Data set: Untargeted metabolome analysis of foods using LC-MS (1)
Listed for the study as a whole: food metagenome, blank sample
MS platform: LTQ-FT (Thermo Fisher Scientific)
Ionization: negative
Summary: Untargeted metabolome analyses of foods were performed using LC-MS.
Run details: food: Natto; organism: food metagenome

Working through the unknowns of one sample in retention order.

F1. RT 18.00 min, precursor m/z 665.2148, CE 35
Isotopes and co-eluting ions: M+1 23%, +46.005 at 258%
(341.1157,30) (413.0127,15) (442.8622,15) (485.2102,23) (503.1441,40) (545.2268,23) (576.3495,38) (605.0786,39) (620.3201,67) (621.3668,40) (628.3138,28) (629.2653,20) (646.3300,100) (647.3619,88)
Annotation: Best ion formula, uncertain: C24H41O21-. Much of the strong signal is not assigned to this ion.

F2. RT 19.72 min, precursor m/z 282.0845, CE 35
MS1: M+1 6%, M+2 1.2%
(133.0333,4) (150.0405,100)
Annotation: Losses from the precursor: C5H8O4 to 150.0405. Likely Guanosine, Nc1nc2c(ncn2C2OC(CO)C(O)C2O)c(=O)[nH]1 or a close isomer (C10H13N5O5, [M-H]-). A better scan would help confirm this.
Possible structures for C10H13N5O5 [M-H]- (probability): Guanosine, Nc1nc2c(ncn2C2OC(CO)C(O)C2O)c(=O)[nH]1: 29%; Nc1nc2c(ncn2C2(O)COC(CO)C2O)c(=O)[nH]1: 4%; none of these: 67%

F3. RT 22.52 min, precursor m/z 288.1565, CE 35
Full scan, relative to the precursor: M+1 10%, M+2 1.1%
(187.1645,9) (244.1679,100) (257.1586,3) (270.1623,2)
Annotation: Losses from the precursor: CO2 to 244.1679. Best ion formula, uncertain: C12H22N3O5-.
Possible structures for C12H23N3O5 [M-H]- (probability): Vazabitide B, CC(C)C(N)C(=O)NC(C(=O)O)C1CC(O)C(O)CN1: 18%; none of these: 82%

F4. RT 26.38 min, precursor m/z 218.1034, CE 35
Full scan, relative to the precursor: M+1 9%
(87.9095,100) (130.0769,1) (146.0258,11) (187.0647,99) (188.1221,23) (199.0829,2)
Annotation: Best ion formula, uncertain: C9H16NO5-. A better scan would help confirm this. Much of the strong signal is not assigned to this ion.

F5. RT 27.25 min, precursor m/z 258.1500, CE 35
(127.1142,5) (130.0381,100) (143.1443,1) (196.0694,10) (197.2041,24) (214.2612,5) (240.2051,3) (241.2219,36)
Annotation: Best ion formula, uncertain: C16H20NO2-. Much of the strong signal is not assigned to this ion.

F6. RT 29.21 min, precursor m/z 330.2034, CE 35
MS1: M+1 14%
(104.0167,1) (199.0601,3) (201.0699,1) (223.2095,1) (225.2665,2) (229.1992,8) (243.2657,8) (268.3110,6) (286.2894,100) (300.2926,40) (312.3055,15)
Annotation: Best ion formula, uncertain: C15H28N3O5-. Much of the strong signal is not assigned to this ion.

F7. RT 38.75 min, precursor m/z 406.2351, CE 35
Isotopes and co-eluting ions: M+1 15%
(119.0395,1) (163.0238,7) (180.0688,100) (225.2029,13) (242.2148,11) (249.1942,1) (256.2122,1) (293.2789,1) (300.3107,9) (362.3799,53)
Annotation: Tentatively Leu-Leu-Tyr, CC(C)CC(N)C(=O)NC(CC(C)C)C(=O)NC(Cc1ccc(O)cc1)C(=O)O or a related isomer (C21H33N3O5, [M-H]-).

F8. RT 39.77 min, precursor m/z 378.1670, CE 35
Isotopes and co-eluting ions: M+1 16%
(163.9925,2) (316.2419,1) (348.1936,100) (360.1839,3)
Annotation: Best ion formula, uncertain: C18H24N3O6-. Much of the strong signal is not assigned to this ion.

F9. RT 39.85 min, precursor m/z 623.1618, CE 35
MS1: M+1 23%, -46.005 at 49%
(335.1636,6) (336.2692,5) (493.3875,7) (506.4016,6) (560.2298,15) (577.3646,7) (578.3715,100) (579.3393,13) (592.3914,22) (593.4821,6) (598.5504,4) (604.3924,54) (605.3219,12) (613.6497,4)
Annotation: Best ion formula, uncertain: C28H31O16-. Much of the strong signal is not assigned to this ion.

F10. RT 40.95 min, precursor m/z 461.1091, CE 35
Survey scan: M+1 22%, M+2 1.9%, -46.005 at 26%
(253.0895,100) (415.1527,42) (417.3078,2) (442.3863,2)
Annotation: Best ion formula, uncertain: C22H21O11-. A better scan would help confirm this.

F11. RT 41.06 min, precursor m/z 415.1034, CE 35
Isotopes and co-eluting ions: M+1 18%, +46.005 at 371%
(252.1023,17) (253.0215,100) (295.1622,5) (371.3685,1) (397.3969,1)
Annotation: Best ion formula, uncertain: C21H19O9-. A better scan would help confirm this. Much of the strong signal is not assigned to this ion.

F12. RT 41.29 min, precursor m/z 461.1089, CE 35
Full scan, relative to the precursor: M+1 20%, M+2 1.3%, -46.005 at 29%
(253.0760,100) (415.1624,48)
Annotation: Best ion formula, uncertain: C22H21O11-. A better scan would help confirm this. Much of the strong signal is not assigned to this ion.

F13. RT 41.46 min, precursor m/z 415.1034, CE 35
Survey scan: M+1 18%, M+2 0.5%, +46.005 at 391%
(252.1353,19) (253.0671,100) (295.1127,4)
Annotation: C21H19O9-; most likely C21H20O9 as [M-H]-. No structure assigned. This ion alone may not settle the call.

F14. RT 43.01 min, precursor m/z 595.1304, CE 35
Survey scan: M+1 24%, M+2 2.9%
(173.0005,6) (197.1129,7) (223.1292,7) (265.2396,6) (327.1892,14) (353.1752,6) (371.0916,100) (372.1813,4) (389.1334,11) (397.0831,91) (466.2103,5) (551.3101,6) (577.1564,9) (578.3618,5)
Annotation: Best ion formula, uncertain: C26H27O16-.

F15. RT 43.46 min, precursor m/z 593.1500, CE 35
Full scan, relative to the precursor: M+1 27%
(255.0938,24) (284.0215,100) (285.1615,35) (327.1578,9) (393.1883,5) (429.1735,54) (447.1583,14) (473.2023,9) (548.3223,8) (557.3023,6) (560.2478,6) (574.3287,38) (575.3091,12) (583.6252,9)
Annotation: The ion is C27H29O15-. A better scan would help confirm this. Much of the strong signal is not assigned to this ion.

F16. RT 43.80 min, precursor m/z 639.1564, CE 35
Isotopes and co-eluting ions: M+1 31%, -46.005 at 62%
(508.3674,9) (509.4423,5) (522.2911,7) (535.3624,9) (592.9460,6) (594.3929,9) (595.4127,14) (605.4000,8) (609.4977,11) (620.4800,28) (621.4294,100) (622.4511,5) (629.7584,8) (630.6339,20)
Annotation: Best ion formula, uncertain: C28H31O17-. Much of the strong signal is not assigned to this ion.

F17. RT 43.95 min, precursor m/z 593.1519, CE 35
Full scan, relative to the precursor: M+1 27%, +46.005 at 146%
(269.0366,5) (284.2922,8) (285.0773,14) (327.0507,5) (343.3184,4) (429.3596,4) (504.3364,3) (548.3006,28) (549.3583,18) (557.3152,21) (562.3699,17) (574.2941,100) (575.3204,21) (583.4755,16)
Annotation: Best ion formula, uncertain: C27H29O15-. Much of the strong signal is not assigned to this ion.

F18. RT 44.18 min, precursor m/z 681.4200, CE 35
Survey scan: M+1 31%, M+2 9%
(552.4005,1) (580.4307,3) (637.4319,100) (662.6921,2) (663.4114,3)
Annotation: Losses from the precursor: CO2 to 637.4319. Best ion formula, uncertain: C37H61O11-.

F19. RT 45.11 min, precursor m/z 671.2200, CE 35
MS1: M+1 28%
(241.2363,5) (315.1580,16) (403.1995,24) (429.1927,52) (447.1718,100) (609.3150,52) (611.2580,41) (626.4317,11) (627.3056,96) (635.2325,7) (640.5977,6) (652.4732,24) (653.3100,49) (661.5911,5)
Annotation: Best ion formula, uncertain: C30H39O17-. Much of the strong signal is not assigned to this ion.

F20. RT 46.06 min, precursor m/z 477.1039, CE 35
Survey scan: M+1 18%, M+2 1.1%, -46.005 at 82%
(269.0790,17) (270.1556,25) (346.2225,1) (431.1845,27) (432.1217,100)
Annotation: Best ion formula, uncertain: C22H21O12-. A better scan would help confirm this. Much of the strong signal is not assigned to this ion.

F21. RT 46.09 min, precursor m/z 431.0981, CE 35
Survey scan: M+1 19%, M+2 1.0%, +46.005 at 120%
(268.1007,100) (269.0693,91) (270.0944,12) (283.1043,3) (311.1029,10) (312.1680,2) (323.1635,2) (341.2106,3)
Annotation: Best ion formula, uncertain: C21H19O10-. This ion alone may not settle the call. Much of the strong signal is not assigned to this ion.

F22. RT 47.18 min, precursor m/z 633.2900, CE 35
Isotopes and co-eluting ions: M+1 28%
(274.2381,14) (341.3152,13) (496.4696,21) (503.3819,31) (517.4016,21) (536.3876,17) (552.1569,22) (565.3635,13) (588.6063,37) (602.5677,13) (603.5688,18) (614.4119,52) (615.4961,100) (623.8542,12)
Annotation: Reads as multiply charged ion. This ion alone may not settle the call.

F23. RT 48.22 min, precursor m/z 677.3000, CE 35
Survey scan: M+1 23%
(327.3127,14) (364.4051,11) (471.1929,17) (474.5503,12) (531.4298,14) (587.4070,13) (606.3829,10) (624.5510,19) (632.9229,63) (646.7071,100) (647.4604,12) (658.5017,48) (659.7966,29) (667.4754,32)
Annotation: Reads as multiply charged ion. This ion alone may not settle the call.

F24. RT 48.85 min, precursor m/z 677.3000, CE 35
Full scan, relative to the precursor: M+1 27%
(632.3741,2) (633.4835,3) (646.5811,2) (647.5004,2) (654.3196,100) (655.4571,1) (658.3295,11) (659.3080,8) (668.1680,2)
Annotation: Reads as multiply charged ion. This ion alone may not settle the call.

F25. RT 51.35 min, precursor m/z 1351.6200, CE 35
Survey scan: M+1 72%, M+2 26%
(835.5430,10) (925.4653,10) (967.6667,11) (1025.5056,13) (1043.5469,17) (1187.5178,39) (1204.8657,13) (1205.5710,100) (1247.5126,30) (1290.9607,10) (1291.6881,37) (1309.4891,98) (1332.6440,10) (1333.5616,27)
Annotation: Losses from the precursor: C6H10O4 to 1205.5710. Best ion formula, uncertain: C63H99O31-. Much of the strong signal is not assigned to this ion.

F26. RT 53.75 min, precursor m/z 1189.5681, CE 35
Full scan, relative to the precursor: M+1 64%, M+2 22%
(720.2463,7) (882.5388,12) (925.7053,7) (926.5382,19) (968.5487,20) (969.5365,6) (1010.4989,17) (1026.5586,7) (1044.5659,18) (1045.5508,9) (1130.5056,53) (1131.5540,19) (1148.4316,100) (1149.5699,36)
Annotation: Best ion formula, uncertain: C57H89O26-.

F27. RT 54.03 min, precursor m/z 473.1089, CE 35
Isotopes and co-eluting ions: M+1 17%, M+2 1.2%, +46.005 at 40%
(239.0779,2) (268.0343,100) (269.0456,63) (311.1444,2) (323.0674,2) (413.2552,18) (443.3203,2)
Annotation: Best ion formula, uncertain: C23H21O11-. Much of the strong signal is not assigned to this ion.

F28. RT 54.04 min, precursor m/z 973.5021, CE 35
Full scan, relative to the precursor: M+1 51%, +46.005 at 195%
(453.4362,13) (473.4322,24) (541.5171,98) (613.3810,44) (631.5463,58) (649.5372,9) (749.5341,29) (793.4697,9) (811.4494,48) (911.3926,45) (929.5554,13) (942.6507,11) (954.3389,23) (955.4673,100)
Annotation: Losses from the precursor: C6H10O5 to 811.4494. Best ion formula, uncertain: C48H77O20-.

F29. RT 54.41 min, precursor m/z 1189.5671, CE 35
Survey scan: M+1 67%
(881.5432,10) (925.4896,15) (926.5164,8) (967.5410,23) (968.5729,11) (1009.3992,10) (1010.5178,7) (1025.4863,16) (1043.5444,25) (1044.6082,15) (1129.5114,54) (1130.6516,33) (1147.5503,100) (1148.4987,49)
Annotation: Losses from the precursor: C2H2O to 1147.5503. Best ion formula, uncertain: C57H89O26-.
